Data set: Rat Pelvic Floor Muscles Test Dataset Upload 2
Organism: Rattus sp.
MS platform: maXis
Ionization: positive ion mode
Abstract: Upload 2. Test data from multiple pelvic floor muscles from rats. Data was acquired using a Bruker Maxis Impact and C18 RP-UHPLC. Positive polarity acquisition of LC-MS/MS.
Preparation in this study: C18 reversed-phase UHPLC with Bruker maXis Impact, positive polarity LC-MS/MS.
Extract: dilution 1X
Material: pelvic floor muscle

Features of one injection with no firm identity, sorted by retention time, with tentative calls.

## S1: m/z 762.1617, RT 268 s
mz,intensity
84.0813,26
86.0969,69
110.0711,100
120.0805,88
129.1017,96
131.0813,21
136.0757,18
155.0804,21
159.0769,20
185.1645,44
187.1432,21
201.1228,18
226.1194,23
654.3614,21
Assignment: Fragments with one fitting formula: 86.0969 C5H12N+, 84.0813 C5H10N+. Possible markers: 86.0969 (leucine or isoleucine immonium), 84.0813 (lysine or pipecolate immonium). No formula scored well. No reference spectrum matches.

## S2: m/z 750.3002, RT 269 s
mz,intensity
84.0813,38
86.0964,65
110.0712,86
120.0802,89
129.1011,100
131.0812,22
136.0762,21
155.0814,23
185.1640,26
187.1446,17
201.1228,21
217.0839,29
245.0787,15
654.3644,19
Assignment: Fragments with one fitting formula: 86.0964 C5H12N+, 84.0813 C5H10N+. Possible markers: 86.0964 (leucine or isoleucine immonium), 84.0813 (lysine or pipecolate immonium). No formula scored well. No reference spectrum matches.

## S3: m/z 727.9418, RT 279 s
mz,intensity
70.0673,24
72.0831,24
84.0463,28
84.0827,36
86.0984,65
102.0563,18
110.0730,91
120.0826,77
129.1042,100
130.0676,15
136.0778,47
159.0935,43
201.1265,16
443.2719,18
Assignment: No formula scored well. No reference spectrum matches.
